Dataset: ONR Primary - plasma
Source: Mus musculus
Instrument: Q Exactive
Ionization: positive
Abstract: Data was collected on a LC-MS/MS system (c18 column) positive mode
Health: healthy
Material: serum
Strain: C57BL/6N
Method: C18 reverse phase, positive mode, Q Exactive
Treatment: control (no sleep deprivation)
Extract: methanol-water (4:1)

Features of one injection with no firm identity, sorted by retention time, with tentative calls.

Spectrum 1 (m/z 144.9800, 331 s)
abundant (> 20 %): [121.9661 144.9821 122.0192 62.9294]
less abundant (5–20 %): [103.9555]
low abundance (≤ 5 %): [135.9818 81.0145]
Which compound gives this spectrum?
Reads as inorganic or metal-containing ion. Confidence 0.80.

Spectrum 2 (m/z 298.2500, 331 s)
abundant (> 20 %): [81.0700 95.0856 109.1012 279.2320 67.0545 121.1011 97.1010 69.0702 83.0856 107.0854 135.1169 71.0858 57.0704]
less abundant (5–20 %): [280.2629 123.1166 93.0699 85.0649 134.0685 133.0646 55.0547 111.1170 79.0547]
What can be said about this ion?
Small ions: 135.1169 C10H15+, 123.1166 C9H15+, 121.1011 C9H13+, 111.1170 C8H15+, 109.1012 C8H13+, 107.0854 C8H11+, 97.1010 C7H13+, 95.0856 C7H11+, 93.0699 C7H9+, 85.0649 C5H9O+, 83.0856 C6H11+, 81.0700 C6H9+, 79.0547 C6H7+, 71.0858 C5H11+, 69.0702 C5H9+, 67.0545 C5H7+, 57.0704 C4H9+, 55.0547 C4H7+.

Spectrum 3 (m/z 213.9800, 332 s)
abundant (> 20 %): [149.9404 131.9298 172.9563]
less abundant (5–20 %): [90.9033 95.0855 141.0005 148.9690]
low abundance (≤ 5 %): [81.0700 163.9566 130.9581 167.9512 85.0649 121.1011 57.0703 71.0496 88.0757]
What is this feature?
Reads as inorganic or metal-containing ion. Confidence 0.80.

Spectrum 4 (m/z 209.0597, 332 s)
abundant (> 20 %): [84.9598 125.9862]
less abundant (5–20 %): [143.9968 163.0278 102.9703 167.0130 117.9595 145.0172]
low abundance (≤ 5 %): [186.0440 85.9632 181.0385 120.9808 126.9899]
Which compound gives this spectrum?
Probably not a sample metabolite as such: calcium adduct ion, CaC8H13N2O2+. Confidence 0.62.

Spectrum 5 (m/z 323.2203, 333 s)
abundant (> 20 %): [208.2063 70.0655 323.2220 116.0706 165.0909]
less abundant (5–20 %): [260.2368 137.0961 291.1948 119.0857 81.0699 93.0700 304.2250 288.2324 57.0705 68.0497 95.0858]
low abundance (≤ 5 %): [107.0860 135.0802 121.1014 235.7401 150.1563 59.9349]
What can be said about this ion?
Precursor loses CH4O to 291.1948. Small ions: 137.0961 C9H13O+, 119.0857 C9H11+, 116.0706 C5H10NO2+, 95.0858 C7H11+, 93.0700 C7H9+, 81.0699 C6H9+, 70.0655 C4H8N+, 68.0497 C4H6N+, 57.0705 C4H9+. Possible markers: 70.0655 (proline immonium).

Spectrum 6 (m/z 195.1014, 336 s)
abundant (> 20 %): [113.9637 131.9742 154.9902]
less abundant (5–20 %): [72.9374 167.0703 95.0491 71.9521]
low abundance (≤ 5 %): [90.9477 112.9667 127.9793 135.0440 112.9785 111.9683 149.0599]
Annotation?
C11H15O3+; most likely C11H14O3 as [M+H]+. No structure assigned. Some main peaks are unassigned, so the spectrum may be mixed.

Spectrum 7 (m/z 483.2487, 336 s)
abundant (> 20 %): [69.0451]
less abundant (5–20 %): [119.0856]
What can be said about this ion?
Formula candidates: C27H35N2O6+ (84% of fragment height). Top candidate: [M+H]+ of C27H34N2O6. Assuming C27H35N2O6+: fragment formulas: 119.0856 C9H11+, 69.0451 C3H5N2+.

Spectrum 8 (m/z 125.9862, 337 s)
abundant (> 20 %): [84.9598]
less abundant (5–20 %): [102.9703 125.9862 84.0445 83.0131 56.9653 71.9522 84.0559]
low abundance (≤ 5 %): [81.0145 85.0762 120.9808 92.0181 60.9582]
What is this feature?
Probably not a sample metabolite as such: calcium adduct ion, CaC3H4NO2+. Confidence 0.65.

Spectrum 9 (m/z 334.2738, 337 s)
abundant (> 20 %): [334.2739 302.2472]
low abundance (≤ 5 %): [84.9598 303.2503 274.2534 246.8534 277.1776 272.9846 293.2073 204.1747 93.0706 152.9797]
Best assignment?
C21H36NO2+; most likely C21H35NO2 as [M+H]+. No structure assigned. Confidence 0.82.
Peak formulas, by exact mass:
  274.2534: C19H32N+ (C2H4O2 lost)
  302.2472: C20H32NO+ (CH4O lost)
  334.2739: C21H36NO2+ (precursor)

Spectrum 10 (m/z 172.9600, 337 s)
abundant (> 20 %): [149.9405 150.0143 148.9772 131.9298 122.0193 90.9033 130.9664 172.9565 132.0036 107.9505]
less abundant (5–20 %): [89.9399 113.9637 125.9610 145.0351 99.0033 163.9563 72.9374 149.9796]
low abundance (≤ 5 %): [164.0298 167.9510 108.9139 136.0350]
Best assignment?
Reads as inorganic or metal-containing ion. Confidence 0.80.

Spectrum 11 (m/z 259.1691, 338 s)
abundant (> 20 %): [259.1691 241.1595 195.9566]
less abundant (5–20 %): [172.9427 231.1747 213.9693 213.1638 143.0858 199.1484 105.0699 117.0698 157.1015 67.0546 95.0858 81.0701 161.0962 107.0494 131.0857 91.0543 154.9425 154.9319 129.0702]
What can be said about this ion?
Precursor loses H2O to 241.1595, CO to 231.1747, CH2O2 to 213.1638, C2H4O2 to 199.1484. Small ions: 157.1015 C12H13+, 143.0858 C11H11+, 131.0857 C10H11+, 129.0702 C10H9+, 117.0698 C9H9+, 107.0494 C7H7O+, 105.0699 C8H9+, 95.0858 C7H11+, 91.0543 C7H7+, 81.0701 C6H9+, 67.0546 C5H7+. Possible markers: 91.0543 (benzyl or tropylium).

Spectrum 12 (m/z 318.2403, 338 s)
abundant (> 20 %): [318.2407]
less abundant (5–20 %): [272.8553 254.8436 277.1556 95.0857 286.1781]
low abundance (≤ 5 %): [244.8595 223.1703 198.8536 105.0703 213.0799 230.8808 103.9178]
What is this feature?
Small ions: 105.0703 C8H9+, 95.0857 C7H11+.

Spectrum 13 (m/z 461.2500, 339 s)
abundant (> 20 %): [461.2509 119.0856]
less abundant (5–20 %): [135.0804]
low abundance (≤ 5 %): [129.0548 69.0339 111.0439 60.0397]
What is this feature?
Formula candidates: C19H42O10P+ (92% of fragment height); C24H38NaO7+ (92% of fragment height); C21H37N2O9+ (92% of fragment height). Small ions: 135.0804 C9H11O+, 129.0548 C6H9O3+, 119.0856 C9H11+, 69.0339 C4H5O+.

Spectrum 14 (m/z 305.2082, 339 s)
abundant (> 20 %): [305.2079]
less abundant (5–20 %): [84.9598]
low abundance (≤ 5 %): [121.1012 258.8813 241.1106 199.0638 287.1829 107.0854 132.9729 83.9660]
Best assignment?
The ion is C17H30NaO3+. This ion alone may not settle the call.

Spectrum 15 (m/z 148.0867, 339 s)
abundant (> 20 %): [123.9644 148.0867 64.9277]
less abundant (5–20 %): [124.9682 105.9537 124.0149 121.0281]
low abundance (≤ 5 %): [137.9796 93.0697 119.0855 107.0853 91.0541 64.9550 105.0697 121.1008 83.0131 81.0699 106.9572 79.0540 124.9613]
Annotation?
Best ion formula, uncertain: C8H10N3+. The call may need more than this one scan. Some main peaks are unassigned, so the spectrum may be mixed.

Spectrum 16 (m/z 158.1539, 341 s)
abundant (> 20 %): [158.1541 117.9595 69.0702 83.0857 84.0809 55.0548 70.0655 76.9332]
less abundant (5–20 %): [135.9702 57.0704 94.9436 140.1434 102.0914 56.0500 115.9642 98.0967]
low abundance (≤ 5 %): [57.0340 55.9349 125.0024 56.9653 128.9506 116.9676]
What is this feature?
C9H20NO+; most likely C9H19NO as [M+H]+. No structure assigned. Confidence 0.77.
Peak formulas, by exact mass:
  55.0548: C4H7+
  56.0500: C3H6N+
  57.0340: C3H5O+
  57.0704: C4H9+
  69.0702: C5H9+ (C4H11NO lost)
  70.0655: C4H8N+ (C5H12O lost)
  83.0857: C6H11+ (C3H9NO lost)
  84.0809: C5H10N+ (C4H10O lost)
  98.0967: C6H12N+ (C3H8O lost)
  102.0914: C5H12NO+ (C4H8 lost)
  140.1434: C9H18N+ (H2O lost)
  158.1541: C9H20NO+ (precursor)

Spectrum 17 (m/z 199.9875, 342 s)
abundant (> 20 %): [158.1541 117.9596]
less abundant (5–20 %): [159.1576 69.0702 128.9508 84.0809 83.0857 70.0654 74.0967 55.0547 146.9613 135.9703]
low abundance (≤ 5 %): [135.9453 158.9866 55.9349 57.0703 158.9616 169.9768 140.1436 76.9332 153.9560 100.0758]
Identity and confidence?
Reads as inorganic or metal-containing ion. Confidence 0.80.

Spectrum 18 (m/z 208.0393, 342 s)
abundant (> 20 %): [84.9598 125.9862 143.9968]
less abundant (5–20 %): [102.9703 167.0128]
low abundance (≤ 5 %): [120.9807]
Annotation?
Probably not a sample metabolite as such: calcium adduct ion, CaC7H10N3O2+. Confidence 0.80.

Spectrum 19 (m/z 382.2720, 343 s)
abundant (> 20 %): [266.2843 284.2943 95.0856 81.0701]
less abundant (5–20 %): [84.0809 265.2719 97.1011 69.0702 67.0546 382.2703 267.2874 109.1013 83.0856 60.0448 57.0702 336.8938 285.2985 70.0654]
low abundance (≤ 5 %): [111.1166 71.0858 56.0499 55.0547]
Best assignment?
[M+H]+ of SPBP 18:0;O2, C18H40NO5P. Confidence 0.92.
Peak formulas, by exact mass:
  56.0499: C3H6N+
  57.0702: C4H9+
  60.0448: C2H6NO+
  67.0546: C5H7+
  69.0702: C5H9+
  70.0654: C4H8N+
  71.0858: C5H11+
  81.0701: C6H9+
  83.0856: C6H11+
  84.0809: C5H10N+
  95.0856: C7H11+
  97.1011: C7H13+
  109.1013: C8H13+
  111.1166: C8H15+
  284.2943: C18H38NO+ (H3PO4 lost)
  382.2703: C18H41NO5P+ (precursor)

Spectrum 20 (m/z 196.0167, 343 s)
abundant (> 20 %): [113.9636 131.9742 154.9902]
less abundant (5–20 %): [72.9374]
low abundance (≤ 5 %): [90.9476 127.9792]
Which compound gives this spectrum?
Reads as inorganic or metal-containing ion. Confidence 0.80.

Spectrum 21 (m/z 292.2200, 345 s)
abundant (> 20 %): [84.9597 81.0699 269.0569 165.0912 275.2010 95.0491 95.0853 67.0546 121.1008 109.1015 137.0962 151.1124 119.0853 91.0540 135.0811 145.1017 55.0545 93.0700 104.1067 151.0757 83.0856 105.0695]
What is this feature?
Small ions: 91.0540 C7H7+, 83.0856 C6H11+, 81.0699 C6H9+, 67.0546 C5H7+, 55.0545 C4H7+. Possible markers: 91.0540 (benzyl or tropylium).

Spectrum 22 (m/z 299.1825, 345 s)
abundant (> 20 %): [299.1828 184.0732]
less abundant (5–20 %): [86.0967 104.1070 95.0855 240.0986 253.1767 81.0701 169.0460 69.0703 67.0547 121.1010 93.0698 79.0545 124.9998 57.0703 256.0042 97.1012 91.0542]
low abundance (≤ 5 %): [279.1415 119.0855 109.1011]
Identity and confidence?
Precursor loses CH2O2 to 253.1767. Small ions: 121.1010 C9H13+, 119.0855 C9H11+, 109.1011 C8H13+, 104.1070 C5H14NO+, 97.1012 C7H13+, 95.0855 C7H11+, 93.0698 C7H9+, 91.0542 C7H7+, 86.0967 C5H12N+, 81.0701 C6H9+, 79.0545 C6H7+, 69.0703 C5H9+, 67.0547 C5H7+, 57.0703 C4H9+. Possible markers: 104.1070 (choline), 91.0542 (benzyl or tropylium).
